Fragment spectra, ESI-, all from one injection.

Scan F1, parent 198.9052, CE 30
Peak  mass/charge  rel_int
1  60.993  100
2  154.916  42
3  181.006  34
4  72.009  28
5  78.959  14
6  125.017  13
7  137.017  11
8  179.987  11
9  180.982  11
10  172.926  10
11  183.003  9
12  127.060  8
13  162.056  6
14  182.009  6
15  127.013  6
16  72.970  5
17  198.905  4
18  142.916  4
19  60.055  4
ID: Precursor loses CO2 to 154.916. No formula scored well. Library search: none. Retention 7.2 min.

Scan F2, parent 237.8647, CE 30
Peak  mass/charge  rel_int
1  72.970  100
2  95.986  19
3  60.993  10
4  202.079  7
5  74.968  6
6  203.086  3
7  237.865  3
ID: Reads as inorganic or metal-containing ion. Retention 7.2 min.

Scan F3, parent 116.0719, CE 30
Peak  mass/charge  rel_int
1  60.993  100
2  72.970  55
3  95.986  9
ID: Tentative composition C5H10NO2-. Much of the strong signal is not assigned to this ion. Retention 7.2 min.

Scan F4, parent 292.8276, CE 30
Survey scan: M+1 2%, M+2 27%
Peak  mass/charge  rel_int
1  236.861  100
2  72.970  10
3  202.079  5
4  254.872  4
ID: Reads as inorganic or metal-containing ion. Retention 7.2 min.

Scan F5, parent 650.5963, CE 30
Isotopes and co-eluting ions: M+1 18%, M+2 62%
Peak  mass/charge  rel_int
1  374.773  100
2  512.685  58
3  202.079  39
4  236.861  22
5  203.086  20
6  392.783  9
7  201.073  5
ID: Reads as inorganic or metal-containing ion. Retention 7.2 min.

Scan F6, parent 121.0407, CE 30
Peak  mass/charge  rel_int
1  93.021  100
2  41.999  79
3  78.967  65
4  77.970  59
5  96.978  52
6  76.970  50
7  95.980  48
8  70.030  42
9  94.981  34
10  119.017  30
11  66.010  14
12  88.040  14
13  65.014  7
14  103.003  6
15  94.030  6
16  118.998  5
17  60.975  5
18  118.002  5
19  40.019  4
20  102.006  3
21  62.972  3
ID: Small ions: 94.030 C5H4NO-. No formula scored well. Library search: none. The spectrum may be mixed. Retention 7.2 min.

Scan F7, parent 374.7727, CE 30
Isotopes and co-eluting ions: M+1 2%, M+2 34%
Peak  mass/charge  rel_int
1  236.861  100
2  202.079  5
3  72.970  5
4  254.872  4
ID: Reads as inorganic or metal-containing ion. Retention 7.2 min.

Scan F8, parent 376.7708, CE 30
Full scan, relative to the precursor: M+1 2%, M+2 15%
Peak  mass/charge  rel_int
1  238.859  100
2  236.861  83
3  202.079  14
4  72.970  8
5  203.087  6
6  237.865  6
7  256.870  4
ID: Reads as inorganic or metal-containing ion. Retention 7.2 min.

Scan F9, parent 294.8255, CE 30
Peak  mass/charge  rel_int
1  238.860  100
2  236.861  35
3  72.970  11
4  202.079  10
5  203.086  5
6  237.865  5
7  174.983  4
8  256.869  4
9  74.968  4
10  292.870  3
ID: Reads as inorganic or metal-containing ion. Retention 7.3 min.

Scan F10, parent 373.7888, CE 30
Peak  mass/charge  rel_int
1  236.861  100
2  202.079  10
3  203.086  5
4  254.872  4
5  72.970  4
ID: Reads as inorganic or metal-containing ion. Retention 7.3 min.

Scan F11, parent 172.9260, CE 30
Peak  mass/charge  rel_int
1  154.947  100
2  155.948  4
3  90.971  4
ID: Reads as inorganic or metal-containing ion. Retention 7.3 min.

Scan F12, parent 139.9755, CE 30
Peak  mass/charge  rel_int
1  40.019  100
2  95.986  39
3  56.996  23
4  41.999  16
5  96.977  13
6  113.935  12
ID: Precursor loses CO2 to 95.986, H3PO4 to 41.999. No formula scored well. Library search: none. Retention 7.3 min.

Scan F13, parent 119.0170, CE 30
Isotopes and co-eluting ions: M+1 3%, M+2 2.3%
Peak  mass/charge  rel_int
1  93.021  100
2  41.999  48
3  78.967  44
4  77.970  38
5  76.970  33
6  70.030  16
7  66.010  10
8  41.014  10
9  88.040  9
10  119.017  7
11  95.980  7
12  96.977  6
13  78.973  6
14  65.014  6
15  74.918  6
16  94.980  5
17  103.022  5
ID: Precursor loses C3H6 to 76.970. No formula scored well. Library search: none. Retention 7.3 min.

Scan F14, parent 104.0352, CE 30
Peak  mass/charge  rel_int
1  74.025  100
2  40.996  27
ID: Ion C3H6NO3-, likely [M-H]- of C3H7NO3; structure open. This scan alone may not settle the call. Retention 7.3 min.
Peak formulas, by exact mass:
m/z 74.025 C2H4NO2- loss of CH2O
Possible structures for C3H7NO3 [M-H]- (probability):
2-nitro-1-propanol, CC(CO)[N+](=O)[O-]: 26%
SERINE, NC(CO)C(=O)O: 9%
3-Nitropropanol, O=[N+]([O-])CCCO: 3%
N,N-bis(hydroxymethyl)formamide, O=CN(CO)CO: 3%
something else: 59%

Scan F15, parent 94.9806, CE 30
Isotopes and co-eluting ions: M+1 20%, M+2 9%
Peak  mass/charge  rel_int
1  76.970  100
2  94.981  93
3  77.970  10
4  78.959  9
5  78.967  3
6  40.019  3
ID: Reads as inorganic or metal-containing ion. Retention 7.3 min.

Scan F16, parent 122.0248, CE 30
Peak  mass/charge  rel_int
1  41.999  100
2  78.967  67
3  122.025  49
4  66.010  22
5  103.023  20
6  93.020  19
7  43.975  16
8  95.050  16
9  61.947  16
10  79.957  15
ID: The ion is C6H4NO2-. Retention 7.3 min.

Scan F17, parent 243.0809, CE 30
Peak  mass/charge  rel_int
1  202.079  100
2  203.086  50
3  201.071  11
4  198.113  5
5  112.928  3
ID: Tentative composition C18H11O-. Retention 7.4 min.
Peak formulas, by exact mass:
m/z 201.071 C16H9- loss of C2H2O

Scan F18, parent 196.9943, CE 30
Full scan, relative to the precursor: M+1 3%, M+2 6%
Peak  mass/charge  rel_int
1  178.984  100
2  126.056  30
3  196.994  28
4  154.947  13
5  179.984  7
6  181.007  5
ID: Precursor loses H2O to 178.984, C3H6 to 154.947. Formula candidates: C5H9O4S2- 0.42. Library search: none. Retention 7.4 min.

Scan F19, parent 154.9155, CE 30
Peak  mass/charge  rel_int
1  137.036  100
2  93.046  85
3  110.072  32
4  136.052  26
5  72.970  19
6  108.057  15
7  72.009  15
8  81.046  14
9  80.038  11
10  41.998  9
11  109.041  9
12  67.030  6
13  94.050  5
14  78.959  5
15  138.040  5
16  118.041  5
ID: No formula scored well. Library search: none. The spectrum may be mixed. Retention 7.4 min.

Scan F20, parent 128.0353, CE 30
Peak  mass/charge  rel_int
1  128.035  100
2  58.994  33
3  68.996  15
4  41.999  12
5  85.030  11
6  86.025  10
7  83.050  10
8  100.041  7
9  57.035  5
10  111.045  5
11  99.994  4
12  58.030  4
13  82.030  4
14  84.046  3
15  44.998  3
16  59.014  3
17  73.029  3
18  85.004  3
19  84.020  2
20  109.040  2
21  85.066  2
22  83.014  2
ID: The ion is C5H6NO3-. Retention 7.4 min.

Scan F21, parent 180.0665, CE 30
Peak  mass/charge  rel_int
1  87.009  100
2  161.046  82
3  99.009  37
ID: Ion C9H10NO3-, likely [M-H]- of C9H11NO3; structure open. Retention 7.4 min.
Peak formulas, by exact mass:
m/z 87.009 C3H3O3- loss of C6H7N
m/z 99.009 C4H3O3- loss of C5H7N

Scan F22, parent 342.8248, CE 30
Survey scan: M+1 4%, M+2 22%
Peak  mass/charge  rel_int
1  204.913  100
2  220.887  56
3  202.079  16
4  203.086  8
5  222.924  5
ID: Reads as inorganic or metal-containing ion. Retention 7.5 min.

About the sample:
Instrument: Thermo Orbitrap Exploris 120
Study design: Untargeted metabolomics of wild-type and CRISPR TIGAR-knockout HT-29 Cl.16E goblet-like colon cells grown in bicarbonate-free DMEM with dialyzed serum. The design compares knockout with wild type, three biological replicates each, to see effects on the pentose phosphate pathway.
Run type: pooled QC
This injection: material: Tumor cells; chromatography: HILIC; ACQUITY UPLC BEH Amide (150 x 2.1 mm, 1.7 μm)
Study: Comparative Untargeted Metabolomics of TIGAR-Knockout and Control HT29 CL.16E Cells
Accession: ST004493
